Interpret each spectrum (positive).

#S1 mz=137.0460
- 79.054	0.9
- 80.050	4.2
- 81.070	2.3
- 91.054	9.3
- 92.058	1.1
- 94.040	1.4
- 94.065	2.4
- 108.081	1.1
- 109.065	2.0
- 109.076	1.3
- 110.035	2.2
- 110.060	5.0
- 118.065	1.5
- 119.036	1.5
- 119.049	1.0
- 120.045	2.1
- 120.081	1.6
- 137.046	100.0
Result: Ion C5H5N4O+, likely [M+H]+ of C5H4N4O; structure open. Retention time: 35 s.

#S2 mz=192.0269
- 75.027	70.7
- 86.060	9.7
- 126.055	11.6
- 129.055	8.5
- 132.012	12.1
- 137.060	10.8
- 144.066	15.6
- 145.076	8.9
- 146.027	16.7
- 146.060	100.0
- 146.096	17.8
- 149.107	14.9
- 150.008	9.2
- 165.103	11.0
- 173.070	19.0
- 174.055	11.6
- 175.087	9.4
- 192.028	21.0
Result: Ion formula C7H7NNaO4+; adduct and structure open. This ion alone may not settle the call. Retention time: 41 s.

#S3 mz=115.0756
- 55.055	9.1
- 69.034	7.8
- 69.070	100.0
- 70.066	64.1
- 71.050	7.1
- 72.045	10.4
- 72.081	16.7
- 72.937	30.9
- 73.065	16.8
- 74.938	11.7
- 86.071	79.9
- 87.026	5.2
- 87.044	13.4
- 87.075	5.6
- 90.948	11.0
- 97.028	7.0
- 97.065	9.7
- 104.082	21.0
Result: Mass differences fit C2H4 to 87.044, C2H2O to 73.065, CH2O2 to 69.070. Low-mass fragments fit 87.044 C4H7O2+, 72.045 C3H6NO+, 70.066 C4H8N+, 69.070 C5H9+, 69.034 C4H5O+, 55.055 C4H7+. Retention time: 32 s.

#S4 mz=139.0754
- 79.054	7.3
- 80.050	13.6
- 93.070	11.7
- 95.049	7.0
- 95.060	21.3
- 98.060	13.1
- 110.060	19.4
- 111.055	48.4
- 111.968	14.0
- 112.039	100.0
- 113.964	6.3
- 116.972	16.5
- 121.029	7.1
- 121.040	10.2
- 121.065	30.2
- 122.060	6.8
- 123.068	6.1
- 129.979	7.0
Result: Ion C8H11O2+, likely [M+H]+ of C8H10O2; structure open. Retention time: 32 s.

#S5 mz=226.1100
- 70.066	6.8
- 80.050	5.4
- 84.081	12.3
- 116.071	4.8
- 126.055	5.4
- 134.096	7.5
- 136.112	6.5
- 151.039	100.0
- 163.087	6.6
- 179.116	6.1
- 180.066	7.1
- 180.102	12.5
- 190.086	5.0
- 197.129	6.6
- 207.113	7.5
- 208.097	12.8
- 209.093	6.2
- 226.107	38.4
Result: Low-mass fragments fit 136.112 C9H14N+, 134.096 C9H12N+, 84.081 C5H10N+, 80.050 C5H6N+, 70.066 C4H8N+. Retention time: 41 s.

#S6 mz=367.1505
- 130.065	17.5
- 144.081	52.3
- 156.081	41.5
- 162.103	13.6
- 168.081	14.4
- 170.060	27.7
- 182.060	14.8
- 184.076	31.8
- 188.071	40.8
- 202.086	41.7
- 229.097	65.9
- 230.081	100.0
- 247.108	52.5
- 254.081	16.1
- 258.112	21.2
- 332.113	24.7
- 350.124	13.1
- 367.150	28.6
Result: Ranked ion formulas (unconfirmed): C17H23N2O7+ (score 0.85, explains 93%). Top candidate: [M+H]+ of C17H22N2O7. Assuming C17H23N2O7+: main product ions: 350.124 C17H20NO7+, 332.113 C17H18NO6+, 258.112 C15H16NO3+, 254.081 C15H12NO3+, 247.108 C13H15N2O3+, 230.081 C13H12NO3+, 229.097 C13H13N2O2+, 202.086 C12H12NO2+, 188.071 C11H10NO2+, 184.076 C12H10NO+, 182.060 C12H8NO+, 170.060 C11H8NO+, 168.081 C12H10N+, 156.081 C11H10N+, 144.081 C10H10N+, 130.065 C9H8N+. Mass differences fit NH3 to 350.124, H2O + NH3 to 332.113. Retention time: 34 s.

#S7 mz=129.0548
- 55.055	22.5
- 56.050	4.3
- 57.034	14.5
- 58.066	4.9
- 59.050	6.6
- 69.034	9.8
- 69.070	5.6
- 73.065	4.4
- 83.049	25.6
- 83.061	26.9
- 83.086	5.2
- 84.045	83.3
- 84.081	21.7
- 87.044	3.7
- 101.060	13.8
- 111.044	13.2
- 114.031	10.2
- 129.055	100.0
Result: Mass differences fit H2O to 111.044, CO to 101.060, CH2O2 to 83.049, C2H2O3 to 55.055. Low-mass fragments fit 84.045 C4H6NO+, 83.061 C4H7N2+, 73.065 C4H9O+, 69.070 C5H9+, 69.034 C4H5O+, 59.050 C3H7O+, 57.034 C3H5O+, 56.050 C3H6N+, 55.055 C4H7+. Retention time: 38 s.

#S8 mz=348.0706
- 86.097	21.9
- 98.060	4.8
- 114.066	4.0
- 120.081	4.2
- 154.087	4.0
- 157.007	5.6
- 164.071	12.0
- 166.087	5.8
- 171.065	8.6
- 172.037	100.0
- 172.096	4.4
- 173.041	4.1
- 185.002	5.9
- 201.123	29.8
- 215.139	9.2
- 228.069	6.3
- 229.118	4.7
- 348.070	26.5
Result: Ion C14H15NNaO8+, likely [M+Na]+ of C14H15NO8; structure open. Estimated probability 0.82. Retention time: 39 s.
Annotated peaks: 98.060 C5H8NO+; 120.081 C8H10N+; 154.087 C8H12NO2+; 164.071 C9H10NO2+; 166.087 C9H12NO2+; 171.065 C8H11O4+; 172.037 C8H7NNaO2+; 348.070 C14H15NNaO8+ precursor
Structure candidates for C14H15NO8 [M+Na]+, most likely first: 8% Dihyroxy-1H-indole glucuronide I, O=C(O)C1OC(Oc2cc3[nH]ccc3cc2O)C(O)C(O)C1O; 5% O=C1Nc2ccccc2C1OC1OC(C(=O)O)C(O)C(O)C1O (in silico); 87% none of these

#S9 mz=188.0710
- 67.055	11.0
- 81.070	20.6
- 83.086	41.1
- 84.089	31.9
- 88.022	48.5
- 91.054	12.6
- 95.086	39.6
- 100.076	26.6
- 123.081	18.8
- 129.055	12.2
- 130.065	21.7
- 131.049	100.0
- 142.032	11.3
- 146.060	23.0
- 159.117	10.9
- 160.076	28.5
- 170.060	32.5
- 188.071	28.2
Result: Ion formula C11H10NO2+; adduct and structure open. Retention time: 31 s.

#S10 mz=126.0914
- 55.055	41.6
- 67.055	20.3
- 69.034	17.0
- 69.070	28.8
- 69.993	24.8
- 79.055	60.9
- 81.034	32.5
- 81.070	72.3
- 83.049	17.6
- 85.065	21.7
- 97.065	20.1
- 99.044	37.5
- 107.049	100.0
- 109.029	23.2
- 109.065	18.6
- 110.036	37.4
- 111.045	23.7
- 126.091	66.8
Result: Ion formula C7H12NO+; adduct and structure open. Estimated probability 0.97. Retention time: 30 s.
Annotated peaks: 55.055 C4H7+ (loss of C3H5NO); 67.055 C5H7+ (loss of C2H5NO); 69.034 C4H5O+ (loss of C3H7N); 69.070 C5H9+ (loss of C2H3NO); 79.055 C6H7+ (loss of CH5NO); 81.034 C5H5O+ (loss of C2H7N); 81.070 C6H9+ (loss of CH3NO); 83.049 C5H7O+ (loss of C2H5N); 85.065 C5H9O+ (loss of C2H3N); 97.065 C6H9O+ (loss of CH3N); 109.065 C7H9O+ (loss of NH3); 126.091 C7H12NO+ precursor

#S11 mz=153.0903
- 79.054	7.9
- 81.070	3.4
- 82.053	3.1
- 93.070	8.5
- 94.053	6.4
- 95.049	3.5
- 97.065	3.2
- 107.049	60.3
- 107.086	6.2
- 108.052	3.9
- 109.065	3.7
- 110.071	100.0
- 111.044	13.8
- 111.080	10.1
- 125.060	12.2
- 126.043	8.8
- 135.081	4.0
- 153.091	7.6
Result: Tentative composition C9H13O2+. Retention time: 31 s.

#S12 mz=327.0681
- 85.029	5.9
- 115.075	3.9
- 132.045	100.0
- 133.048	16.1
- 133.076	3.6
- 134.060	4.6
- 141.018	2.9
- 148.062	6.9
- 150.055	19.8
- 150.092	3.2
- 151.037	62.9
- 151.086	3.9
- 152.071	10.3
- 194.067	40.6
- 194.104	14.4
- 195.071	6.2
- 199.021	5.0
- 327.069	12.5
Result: Ion formula C12H16NaO9+; adduct and structure open. A better scan would help confirm this. Much of the strong signal is not assigned to this ion. Retention time: 42 s.

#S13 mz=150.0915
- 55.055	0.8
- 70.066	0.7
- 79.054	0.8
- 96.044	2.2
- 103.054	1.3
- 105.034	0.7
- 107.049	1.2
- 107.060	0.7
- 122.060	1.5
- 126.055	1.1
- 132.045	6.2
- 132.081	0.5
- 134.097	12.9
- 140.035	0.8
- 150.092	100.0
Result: Ion C9H12NO+, likely [M+H]+ of C9H11NO; structure open. Retention time: 35 s.

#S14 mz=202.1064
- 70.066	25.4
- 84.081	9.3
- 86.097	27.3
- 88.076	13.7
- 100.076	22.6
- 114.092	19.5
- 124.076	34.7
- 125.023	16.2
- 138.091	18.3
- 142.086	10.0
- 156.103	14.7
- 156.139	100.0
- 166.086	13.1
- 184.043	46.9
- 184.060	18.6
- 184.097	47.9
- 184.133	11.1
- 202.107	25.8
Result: Tentative composition C9H16NO4+. A better scan would help confirm this. Estimated probability 0.81. Retention time: 34 s.
Annotated peaks: 70.066 C4H8N+; 84.081 C5H10N+; 86.097 C5H12N+; 88.076 C4H10NO+; 100.076 C5H10NO+; 114.092 C6H12NO+ (loss of C3H4O3); 124.076 C7H10NO+ (loss of C2H6O3); 125.023 C6H5O3+ (loss of C3H11NO); 138.091 C8H12NO+ (loss of CH2O2 + H2O); 142.086 C7H12NO2+ (loss of C2H4O2); 156.103 C8H14NO2+ (loss of CH2O2); 166.086 C9H12NO2+ (loss of 2 H2O); 184.097 C9H14NO3+ (loss of H2O); 202.107 C9H16NO4+ precursor

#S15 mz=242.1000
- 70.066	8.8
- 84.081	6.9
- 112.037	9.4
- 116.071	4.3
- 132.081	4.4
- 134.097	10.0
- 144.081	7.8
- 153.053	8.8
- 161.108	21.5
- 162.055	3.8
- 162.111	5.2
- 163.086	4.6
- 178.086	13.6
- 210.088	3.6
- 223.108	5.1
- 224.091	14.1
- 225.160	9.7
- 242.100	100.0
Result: Ion formula C9H17NNaO5+; adduct and structure open. A better scan would help confirm this. Retention time: 38 s.

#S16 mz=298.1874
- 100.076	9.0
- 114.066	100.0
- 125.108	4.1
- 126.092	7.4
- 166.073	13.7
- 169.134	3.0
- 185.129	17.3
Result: No confident match or formula. Retention time: 37 s.

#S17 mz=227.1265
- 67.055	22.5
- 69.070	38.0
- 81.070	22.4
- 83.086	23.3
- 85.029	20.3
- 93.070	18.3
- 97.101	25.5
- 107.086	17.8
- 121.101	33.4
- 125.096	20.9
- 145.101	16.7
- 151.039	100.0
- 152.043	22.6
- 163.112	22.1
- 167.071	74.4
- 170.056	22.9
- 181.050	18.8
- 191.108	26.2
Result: Low-mass fragments fit 121.101 C9H13+, 107.086 C8H11+, 97.101 C7H13+, 93.070 C7H9+, 85.029 C4H5O2+, 83.086 C6H11+, 81.070 C6H9+, 69.070 C5H9+, 67.055 C5H7+. Retention time: 31 s.

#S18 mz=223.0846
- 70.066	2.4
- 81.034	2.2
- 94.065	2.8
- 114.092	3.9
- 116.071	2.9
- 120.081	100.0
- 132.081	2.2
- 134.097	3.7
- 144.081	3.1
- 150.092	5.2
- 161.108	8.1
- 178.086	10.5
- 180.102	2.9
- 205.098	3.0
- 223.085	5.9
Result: Tentative composition C12H12N2NaO+. This ion alone may not settle the call. Estimated probability 0.78. Retention time: 35 s.
Annotated peaks: 120.081 C8H10N+; 223.085 C12H12N2NaO+ precursor

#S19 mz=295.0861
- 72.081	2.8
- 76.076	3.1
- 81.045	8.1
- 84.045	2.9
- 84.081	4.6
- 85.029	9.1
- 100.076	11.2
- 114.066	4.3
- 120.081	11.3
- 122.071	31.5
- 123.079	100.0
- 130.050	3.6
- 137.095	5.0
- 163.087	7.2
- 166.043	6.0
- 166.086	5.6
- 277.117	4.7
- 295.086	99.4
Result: Tentative composition C12H15N4O3S+. Estimated probability 0.72. Retention time: 36 s.
Annotated peaks: 81.045 C4H5N2+; 84.081 C5H10N+; 85.029 C4H5O2+; 100.076 C5H10NO+; 114.066 C4H8N3O+; 120.081 C8H10N+; 122.071 C6H8N3+; 123.079 C6H9N3+•; 163.087 C9H11N2O+; 166.043 C7H8N3S+; 166.086 C9H12NO2+; 295.086 C12H15N4O3S+ precursor
Structure candidates for C12H14N4O3S [M+H]+, most likely first: 13% Cc1ncc(Cn2c(C)c(CC(=O)O)sc2=O)c(N)n1 (in silico); 87% none of these

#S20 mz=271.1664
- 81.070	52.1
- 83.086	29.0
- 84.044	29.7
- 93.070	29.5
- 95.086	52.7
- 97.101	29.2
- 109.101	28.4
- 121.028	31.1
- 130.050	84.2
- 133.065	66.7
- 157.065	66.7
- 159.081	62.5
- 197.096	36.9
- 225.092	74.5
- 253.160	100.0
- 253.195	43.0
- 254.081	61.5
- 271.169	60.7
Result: Low-mass fragments fit 130.050 C5H8NO3+, 109.101 C8H13+, 97.101 C7H13+, 95.086 C7H11+, 93.070 C7H9+, 84.044 C4H6NO+, 83.086 C6H11+, 81.070 C6H9+. Retention time: 31 s.

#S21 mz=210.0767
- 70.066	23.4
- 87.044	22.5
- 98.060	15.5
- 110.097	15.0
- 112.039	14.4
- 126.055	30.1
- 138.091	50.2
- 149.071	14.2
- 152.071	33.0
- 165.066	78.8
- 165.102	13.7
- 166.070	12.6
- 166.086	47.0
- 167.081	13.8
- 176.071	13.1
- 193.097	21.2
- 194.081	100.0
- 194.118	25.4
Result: Tentative composition C10H12NO4+. Retention time: 34 s.

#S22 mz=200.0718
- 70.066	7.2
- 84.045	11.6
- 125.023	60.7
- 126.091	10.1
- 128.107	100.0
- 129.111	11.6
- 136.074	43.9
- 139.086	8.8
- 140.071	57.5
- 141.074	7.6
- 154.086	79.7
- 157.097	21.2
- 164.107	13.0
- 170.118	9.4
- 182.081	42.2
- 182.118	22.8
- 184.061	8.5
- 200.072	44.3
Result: Ion formula C7H15NNaO2S+; adduct and structure open. This ion alone may not settle the call. Retention time: 36 s.

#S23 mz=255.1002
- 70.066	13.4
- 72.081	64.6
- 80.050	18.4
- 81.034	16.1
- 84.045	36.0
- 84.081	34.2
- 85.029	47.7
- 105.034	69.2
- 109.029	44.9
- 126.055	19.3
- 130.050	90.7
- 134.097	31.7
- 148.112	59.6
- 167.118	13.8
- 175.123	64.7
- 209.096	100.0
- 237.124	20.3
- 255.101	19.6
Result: Low-mass fragments fit 148.112 C10H14N+, 134.097 C9H12N+, 85.029 C4H5O2+, 84.081 C5H10N+, 84.045 C4H6NO+, 80.050 C5H6N+, 72.081 C4H10N+, 70.066 C4H8N+. Retention time: 34 s.

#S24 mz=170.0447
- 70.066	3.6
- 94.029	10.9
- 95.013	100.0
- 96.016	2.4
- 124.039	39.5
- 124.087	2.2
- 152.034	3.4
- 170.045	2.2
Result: Likely N-(2-furoyl)glycine, O=C(O)CNC(=O)c1ccco1 (C7H7NO4, [M+H]+). Likely class: Carboxylic acids and derivatives. Estimated probability 0.82. Retention time: 32 s.
Annotated peaks: 94.029 C5H4NO+ (loss of C2H4O3); 95.013 C5H3O2+ (piece *C(=O)c1ccco1); 124.039 C6H6NO2+ (loss of CH2O2); 170.045 C7H8NO4+ precursor
Structure candidates for C7H7NO4 [M+H]+, most likely first: 82% N-(2-furoyl)glycine, O=C(O)CNC(=O)c1ccco1; 18% none of these

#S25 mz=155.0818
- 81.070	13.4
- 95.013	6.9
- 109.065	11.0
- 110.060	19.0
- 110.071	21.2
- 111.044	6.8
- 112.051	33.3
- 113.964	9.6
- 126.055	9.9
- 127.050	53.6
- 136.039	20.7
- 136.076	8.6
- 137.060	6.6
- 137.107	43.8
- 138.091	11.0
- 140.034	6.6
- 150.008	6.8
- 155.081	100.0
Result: Ion C7H11N2O2+, likely [M+H]+ of C7H10N2O2; structure open. Retention time: 38 s.

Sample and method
Source: Homo sapiens
Instrument: Q Exactive
Study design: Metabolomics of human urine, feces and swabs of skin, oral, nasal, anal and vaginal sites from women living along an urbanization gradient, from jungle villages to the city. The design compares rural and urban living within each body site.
Material: urine
Clinical group: healthy
Extract: methanol
Method: C18 positive ESI, Q Exactive
Dataset: Amerindians UrbanizationGradient
